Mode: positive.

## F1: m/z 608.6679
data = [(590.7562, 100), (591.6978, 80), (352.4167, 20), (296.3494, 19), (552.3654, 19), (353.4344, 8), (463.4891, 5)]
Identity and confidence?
Reads as inorganic or metal-containing ion. Retention time: 5344 s.

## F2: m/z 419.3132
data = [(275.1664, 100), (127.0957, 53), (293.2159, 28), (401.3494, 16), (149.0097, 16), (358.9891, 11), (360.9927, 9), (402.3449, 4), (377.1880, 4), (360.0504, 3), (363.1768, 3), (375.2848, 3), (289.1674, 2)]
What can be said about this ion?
Best ion formula, uncertain: C26H43O4+. A better scan would help confirm this. Some main peaks are unassigned, so the spectrum may be mixed. Retention time: 5351 s.

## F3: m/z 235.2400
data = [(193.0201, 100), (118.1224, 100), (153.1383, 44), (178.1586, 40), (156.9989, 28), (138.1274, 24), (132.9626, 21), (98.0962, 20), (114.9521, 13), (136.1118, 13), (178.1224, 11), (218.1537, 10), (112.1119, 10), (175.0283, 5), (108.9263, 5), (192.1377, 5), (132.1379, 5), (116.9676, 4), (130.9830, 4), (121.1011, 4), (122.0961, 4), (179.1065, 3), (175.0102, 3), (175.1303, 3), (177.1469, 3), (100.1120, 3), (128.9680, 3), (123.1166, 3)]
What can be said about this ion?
Possibly a dimer of the ion at 118.1224. Retention time: 5359 s.

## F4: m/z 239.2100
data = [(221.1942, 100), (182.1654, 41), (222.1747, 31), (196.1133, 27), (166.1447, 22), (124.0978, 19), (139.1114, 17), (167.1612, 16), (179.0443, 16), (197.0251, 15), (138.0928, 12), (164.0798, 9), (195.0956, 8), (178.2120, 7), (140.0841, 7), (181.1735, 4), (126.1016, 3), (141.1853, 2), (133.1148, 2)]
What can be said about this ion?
Best ion formula, uncertain: C14H27N2O+. A better scan would help confirm this. Some main peaks are unassigned, so the spectrum may be mixed. Retention time: 5366 s.

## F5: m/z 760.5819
data = [(184.0303, 100), (505.2227, 12), (742.9170, 12), (743.7948, 11), (504.2480, 10), (283.1104, 9), (282.1253, 7, "C14H21NO3P+"), (547.4580, 7), (281.1226, 7), (503.1484, 6), (702.1802, 6), (675.9408, 5), (700.6749, 4), (675.1522, 4), (431.2217, 4), (524.7217, 2), (263.1476, 2), (742.0125, 2), (617.1046, 2), (575.4583, 2), (429.1949, 2), (730.3494, 2), (577.9492, 2)]
What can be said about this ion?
Probably PC 34:1, C42H82NO8P, as [M+H]+. Retention time: 5377 s.

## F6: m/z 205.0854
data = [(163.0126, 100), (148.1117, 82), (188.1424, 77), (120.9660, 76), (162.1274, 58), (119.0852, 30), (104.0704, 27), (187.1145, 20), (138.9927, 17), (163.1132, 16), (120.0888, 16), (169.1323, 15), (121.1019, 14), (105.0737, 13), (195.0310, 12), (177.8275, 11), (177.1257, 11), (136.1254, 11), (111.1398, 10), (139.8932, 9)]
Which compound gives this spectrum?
Mass differences fit C3H2O3 to 119.0852. By mass alone: 119.0852 C9H11+. Retention time: 5379 s.

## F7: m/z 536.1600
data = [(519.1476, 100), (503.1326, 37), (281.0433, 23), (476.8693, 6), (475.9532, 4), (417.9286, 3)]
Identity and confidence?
Reads as siloxane background ion. A better scan would help confirm this. Retention time: 5383 s.

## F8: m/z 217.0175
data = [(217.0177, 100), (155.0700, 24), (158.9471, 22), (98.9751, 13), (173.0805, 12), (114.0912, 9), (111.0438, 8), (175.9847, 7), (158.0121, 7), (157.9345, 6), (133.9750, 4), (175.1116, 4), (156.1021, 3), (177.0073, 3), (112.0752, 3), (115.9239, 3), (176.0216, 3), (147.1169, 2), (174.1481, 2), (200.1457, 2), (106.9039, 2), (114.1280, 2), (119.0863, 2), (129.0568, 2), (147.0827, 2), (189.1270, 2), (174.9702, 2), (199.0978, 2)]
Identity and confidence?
Unknown. Retention time: 5384 s.

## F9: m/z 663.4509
data = [(495.2642, 100, "C30H40O4P+ (loss of C12H24)"), (551.3272, 73, "C34H48O4P+ (loss of C8H16)"), (607.3892, 22, "C38H56O4P+ (loss of C4H8)"), (439.2020, 13, "C26H32O4P+")]
Which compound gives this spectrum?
Likely Tris(2,4-di-tert-butylphenyl)phosphate, CC(C)(C)c1ccc(OP(=O)(Oc2ccc(C(C)(C)C)cc2C(C)(C)C)Oc2ccc(C(C)(C)C)cc2C(C)(C)C)c(C(C)(C)C)c1 (C42H63O4P, [M+H]+). Likely class: Organic phosphoric acids and derivatives. Retention time: 5392 s.
Chance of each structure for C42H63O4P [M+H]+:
- Tris(2,4-di-tert-butylphenyl)phosphate, CC(C)(C)c1ccc(OP(=O)(Oc2ccc(C(C)(C)C)cc2C(C)(C)C)Oc2ccc(C(C)(C)C)cc2C(C)(C)C)c(C(C)(C)C)c1 0.80
- tris(3,5-ditert-butylphenyl) phosphate, CC(C)(C)c1cc(OP(=O)(Oc2cc(C(C)(C)C)cc(C(C)(C)C)c2)Oc2cc(C(C)(C)C)cc(C(C)(C)C)c2)cc(C(C)(C)C)c1 0.04
- something else 0.16

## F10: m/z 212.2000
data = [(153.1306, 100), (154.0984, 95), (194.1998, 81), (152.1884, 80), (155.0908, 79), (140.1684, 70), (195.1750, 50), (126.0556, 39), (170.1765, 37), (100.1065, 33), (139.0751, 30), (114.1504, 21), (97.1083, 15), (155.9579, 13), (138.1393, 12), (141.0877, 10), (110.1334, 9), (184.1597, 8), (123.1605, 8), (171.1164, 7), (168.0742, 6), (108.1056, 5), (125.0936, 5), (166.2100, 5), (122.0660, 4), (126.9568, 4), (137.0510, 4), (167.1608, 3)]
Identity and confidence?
Best ion formula, uncertain: C13H26NO+. Some main peaks are unassigned, so the spectrum may be mixed. Retention time: 5395 s.

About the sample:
Species: Homo sapiens
Mass spectrometer: LTQ Orbitrap Velos
Study design: Primary human airway epithelial cells were infected with icMERS-CoV or mock-infected and collected over a time course (0 to 48 h) for lipidomics. The design allows comparison of infected versus mock cells at matched time points.
Sample metadata: treatment: mock infection; material: primary human airway epithelial cells; time: 48 h; method: lipidomics, positive mode, LTQ Orbitrap Velos, HSS T3 column; extract: MPLEx chloroform/methanol, organic phase
Dataset: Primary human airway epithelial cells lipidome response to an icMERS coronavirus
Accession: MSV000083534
